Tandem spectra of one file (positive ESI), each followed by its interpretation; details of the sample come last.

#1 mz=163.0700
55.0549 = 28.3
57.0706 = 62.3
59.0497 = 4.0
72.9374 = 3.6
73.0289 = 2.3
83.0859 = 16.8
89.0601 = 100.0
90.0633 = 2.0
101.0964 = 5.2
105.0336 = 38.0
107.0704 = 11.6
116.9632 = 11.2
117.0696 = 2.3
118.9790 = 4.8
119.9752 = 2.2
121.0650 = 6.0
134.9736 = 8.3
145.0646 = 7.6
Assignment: Fragments with one fitting formula: 107.0704 C4H11O3+, 89.0601 C4H9O2+. No formula scored well. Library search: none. Eluted at 5.4 min.

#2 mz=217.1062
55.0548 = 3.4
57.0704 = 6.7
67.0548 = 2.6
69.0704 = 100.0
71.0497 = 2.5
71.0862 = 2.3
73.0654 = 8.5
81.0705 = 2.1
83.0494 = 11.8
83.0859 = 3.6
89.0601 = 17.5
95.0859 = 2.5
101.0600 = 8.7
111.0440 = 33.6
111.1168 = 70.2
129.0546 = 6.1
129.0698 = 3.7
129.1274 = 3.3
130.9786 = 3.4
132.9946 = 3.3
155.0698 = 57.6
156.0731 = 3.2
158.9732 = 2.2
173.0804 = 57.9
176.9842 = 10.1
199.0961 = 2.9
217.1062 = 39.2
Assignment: Ion C10H17O5+, likely [M+H]+ of C10H16O5; structure open. (p = 0.88). Eluted at 5.4 min.
Peak formulas, by exact mass: 57.0704 = C4H9+; 69.0704 = C5H9+; 73.0654 = C4H9O+; 83.0494 = C5H7O+; 89.0601 = C4H9O2+; 101.0600 = C5H9O2+; 111.0440 = C6H7O2+; 111.1168 = C8H15+; 129.0546 = C6H9O3+ (loss of C4H8O2); 155.0698 = C8H11O3+ (loss of C2H6O2); 173.0804 = C8H13O4+ (loss of C2H4O); 217.1062 = C10H17O5+ precursor
Candidates, with the chance of each: Lactone G (AA-DEG), O=C1CCCCC(=O)OCCOCCO1 as [M+H]+, p=0.30; bis(2-hydroxyethyl) hexanedioate, O=C(CCCCC(=O)OCCO)OCCO as [M+H-H2O]+, p=0.10; 6-[2-(2-hydroxyethoxy)ethoxy]-6-oxohexanoic acid, O=C(O)CCCCC(=O)OCCOCCO as [M+H-H2O]+, p=0.03; something else, p=0.57

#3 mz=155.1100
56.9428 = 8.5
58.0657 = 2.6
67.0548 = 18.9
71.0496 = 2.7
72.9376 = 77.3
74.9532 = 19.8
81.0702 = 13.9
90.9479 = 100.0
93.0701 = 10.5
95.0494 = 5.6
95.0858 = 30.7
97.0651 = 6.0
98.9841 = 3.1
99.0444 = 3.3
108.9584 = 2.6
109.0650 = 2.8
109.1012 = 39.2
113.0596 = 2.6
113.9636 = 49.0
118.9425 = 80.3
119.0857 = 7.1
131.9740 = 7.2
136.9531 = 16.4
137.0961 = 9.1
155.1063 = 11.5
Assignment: No formula scored well. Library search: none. Eluted at 5.4 min.

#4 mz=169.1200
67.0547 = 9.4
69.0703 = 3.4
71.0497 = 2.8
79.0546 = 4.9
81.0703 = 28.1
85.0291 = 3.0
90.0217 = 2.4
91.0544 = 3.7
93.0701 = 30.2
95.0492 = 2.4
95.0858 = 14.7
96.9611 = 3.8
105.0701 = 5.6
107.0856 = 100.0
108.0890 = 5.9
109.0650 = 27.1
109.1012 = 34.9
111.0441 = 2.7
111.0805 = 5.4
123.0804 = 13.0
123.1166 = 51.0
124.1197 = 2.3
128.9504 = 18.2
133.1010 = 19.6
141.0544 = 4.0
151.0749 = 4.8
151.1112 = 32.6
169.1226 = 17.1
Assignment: Ion C10H17O2+, likely [M+H]+ of C10H16O2; structure open. (p = 0.86). Eluted at 5.4 min.
Peak formulas, by exact mass: 67.0547 = C5H7+; 79.0546 = C6H7+ (loss of C4H10O2); 81.0703 = C6H9+ (loss of C4H8O2); 93.0701 = C7H9+ (loss of C3H8O2); 95.0858 = C7H11+ (loss of C3H6O2); 105.0701 = C8H9+ (loss of C2H8O2); 107.0856 = C8H11+ (loss of C2H6O2); 109.0650 = C7H9O+ (loss of C3H8O); 109.1012 = C8H13+ (loss of C2H4O2); 111.0805 = C7H11O+ (loss of C3H6O); 123.0804 = C8H11O+ (loss of C2H6O); 123.1166 = C9H15+ (loss of CH2O2); 133.1010 = C10H13+ (loss of 2 H2O); 151.1112 = C10H15O+ (loss of H2O); 169.1226 = C10H17O2+ precursor

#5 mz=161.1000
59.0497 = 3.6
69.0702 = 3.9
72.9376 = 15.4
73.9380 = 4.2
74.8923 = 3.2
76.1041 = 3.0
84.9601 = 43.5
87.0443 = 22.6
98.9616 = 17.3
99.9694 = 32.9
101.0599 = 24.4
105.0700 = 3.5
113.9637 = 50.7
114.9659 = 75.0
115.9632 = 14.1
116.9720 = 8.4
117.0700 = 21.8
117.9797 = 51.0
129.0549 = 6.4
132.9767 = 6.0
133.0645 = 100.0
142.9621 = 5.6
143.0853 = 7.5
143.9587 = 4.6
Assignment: No formula scored well. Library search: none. Eluted at 5.4 min.

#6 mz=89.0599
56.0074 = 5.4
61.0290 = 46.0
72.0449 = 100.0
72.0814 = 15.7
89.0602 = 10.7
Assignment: Best ion formula, uncertain: C4H9O2+. This scan alone may not settle the call. Much of the strong signal is not assigned to this ion. Eluted at 5.4 min.

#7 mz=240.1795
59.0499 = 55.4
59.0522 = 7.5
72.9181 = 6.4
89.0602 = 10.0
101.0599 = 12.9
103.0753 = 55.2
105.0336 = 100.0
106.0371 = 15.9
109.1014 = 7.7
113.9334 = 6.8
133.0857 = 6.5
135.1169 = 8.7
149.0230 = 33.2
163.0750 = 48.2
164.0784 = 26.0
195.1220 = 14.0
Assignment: Composition C10H26NO5+; not identified further. Eluted at 5.4 min.

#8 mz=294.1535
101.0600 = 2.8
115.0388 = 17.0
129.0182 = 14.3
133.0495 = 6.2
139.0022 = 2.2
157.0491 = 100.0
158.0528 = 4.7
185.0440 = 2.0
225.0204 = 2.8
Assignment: [M+NH4]+ of C12H20O7, probably Triethyl citrate, CCOC(=O)CC(O)(CC(=O)OCC)C(=O)OCC. (p = 0.87). Eluted at 5.4 min.
Peak formulas, by exact mass: 115.0388 = C5H7O3+; 129.0182 = C5H5O4+; 133.0495 = C5H9O4+; 157.0491 = C7H9O4+
Candidates for C12H20O7 [M+NH4]+, with the chance of each: Triethyl citrate, CCOC(=O)CC(O)(CC(=O)OCC)C(=O)OCC, p=0.87; something else, p=0.13

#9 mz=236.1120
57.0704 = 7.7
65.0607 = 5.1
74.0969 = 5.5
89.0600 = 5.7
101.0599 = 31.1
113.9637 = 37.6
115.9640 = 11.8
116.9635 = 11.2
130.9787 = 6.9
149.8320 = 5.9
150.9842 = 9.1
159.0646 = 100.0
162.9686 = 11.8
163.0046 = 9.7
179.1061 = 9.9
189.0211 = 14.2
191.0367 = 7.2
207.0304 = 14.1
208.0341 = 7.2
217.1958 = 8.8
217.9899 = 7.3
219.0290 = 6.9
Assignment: [M+NH4]+ of C9H14O6; best candidate, uncertain: triacetin, CC(=O)OCC(COC(C)=O)OC(C)=O. (p = 0.56). Eluted at 5.5 min.
Peak formulas, by exact mass: 57.0704 = C4H9+; 89.0600 = C4H9O2+; 101.0599 = C5H9O2+; 159.0646 = C7H11O4+ (loss of C2H7NO2)
Candidates for C9H14O6 [M+NH4]+, with the chance of each: triacetin, CC(=O)OCC(COC(C)=O)OC(C)=O, p=0.56; 1,1-diacetyloxypropan-2-yl acetate, CC(=O)OC(C)C(OC(C)=O)OC(C)=O, p=0.08; something else, p=0.36

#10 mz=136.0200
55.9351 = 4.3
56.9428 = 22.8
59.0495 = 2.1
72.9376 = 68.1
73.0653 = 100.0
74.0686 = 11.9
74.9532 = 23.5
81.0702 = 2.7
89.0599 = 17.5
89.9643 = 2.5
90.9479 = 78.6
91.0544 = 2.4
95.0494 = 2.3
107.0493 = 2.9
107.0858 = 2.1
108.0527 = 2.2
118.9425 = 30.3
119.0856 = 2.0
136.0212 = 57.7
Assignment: No formula scored well. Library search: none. Eluted at 5.5 min.

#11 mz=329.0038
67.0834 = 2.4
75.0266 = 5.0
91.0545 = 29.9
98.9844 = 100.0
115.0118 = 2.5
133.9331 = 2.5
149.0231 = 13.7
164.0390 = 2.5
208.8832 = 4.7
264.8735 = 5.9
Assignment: Tentative formulas, best first: C12H10O9P+ 0.68. If right, neutral C12H9O9P, [M+H]+. If C12H10O9P+: peaks explained: 149.0231 C8H5O3+, 98.9844 H4O4P+, 91.0545 C7H7+. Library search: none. Eluted at 5.5 min.

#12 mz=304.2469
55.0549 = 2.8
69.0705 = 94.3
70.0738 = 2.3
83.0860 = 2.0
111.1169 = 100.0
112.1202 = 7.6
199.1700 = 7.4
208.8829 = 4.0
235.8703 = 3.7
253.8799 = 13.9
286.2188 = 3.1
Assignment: [M+NH4]+ of C16H30O4; best candidate, uncertain: 2,2,4-Trimethyl-1,3-pentadienol diisobutyrate, CC(C)C(=O)OCC(C)(C)C(OC(=O)C(C)C)C(C)C. (p = 0.64). Eluted at 5.5 min.
Peak formulas, by exact mass: 69.0705 = C5H9+; 111.1169 = C8H15+; 199.1700 = C12H23O2+
Candidates for C16H30O4 [M+NH4]+, with the chance of each: 2,2,4-Trimethyl-1,3-pentadienol diisobutyrate, CC(C)C(=O)OCC(C)(C)C(OC(=O)C(C)C)C(C)C, p=0.64; (3-butanoyloxy-2,2,4-trimethylpentyl) butanoate, CCCC(=O)OCC(C)(C)C(OC(=O)CCC)C(C)C, p=0.04; something else, p=0.32

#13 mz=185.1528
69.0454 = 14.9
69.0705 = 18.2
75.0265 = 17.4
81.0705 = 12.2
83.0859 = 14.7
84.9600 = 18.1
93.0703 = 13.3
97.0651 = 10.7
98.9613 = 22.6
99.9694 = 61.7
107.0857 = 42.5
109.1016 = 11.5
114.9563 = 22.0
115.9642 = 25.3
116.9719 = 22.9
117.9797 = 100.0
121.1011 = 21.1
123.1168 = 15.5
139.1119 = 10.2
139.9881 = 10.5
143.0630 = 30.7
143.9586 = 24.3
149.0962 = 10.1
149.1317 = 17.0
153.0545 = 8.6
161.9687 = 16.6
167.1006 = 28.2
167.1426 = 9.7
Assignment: Ion C11H21O2+, likely [M+H]+ of C11H20O2; structure open. Much of the strong signal is not assigned to this ion. Eluted at 5.5 min.

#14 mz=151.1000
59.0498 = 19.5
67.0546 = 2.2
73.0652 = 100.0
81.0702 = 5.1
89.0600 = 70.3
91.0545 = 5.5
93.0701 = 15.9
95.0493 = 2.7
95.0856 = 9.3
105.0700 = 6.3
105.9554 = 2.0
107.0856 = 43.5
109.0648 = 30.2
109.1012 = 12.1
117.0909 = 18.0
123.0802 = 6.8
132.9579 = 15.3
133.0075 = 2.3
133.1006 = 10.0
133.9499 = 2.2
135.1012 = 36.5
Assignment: Fragments with one fitting formula: 109.1012 C8H13+, 107.0856 C8H11+, 105.0700 C8H9+, 95.0856 C7H11+, 93.0701 C7H9+, 91.0545 C7H7+, 81.0702 C6H9+. No formula scored well. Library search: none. Eluted at 5.5 min.

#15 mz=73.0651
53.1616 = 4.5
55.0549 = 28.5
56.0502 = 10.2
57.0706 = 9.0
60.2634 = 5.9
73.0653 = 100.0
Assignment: Composition C4H9O+; not identified further. This scan alone may not settle the call. Eluted at 5.5 min.

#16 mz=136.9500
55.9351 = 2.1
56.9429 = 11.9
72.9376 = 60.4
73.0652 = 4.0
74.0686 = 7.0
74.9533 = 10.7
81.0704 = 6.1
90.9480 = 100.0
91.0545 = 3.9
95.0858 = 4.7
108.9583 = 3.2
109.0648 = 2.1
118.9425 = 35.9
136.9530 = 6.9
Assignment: Reads as inorganic or metal-containing ion. (p = 0.80). Eluted at 5.5 min.

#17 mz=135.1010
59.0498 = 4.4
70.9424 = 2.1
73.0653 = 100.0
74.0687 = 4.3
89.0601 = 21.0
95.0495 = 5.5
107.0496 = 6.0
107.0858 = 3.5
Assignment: [M+H]+ of C6H14O3, probably 2-(2-Ethoxyethoxy)ethanol, CCOCCOCCO. (p = 0.80). Eluted at 5.5 min.
Peak formulas, by exact mass: 59.0498 = C3H7O+ (loss of C3H8O2); 73.0653 = C4H9O+ from *CCOCC; 89.0601 = C4H9O2+ (loss of C2H6O)
Candidates for C6H14O3 [M+H]+, with the chance of each: 2-(2-Ethoxyethoxy)ethanol, CCOCCOCCO, p=0.80; something else, p=0.20

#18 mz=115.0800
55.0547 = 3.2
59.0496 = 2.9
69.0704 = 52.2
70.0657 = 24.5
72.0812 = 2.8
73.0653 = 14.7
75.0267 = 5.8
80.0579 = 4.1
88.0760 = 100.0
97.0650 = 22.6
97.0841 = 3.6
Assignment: No formula scored well. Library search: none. Eluted at 5.5 min.

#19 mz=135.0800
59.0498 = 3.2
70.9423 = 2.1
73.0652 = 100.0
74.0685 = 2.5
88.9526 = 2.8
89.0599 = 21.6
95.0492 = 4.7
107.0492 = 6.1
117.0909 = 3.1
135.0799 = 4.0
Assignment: Composition C9H11O+; not identified further. Eluted at 5.5 min.

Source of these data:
Organisms in the study include: Bacteria, Fungi
Instrument: Q Exactive Plus
Sample: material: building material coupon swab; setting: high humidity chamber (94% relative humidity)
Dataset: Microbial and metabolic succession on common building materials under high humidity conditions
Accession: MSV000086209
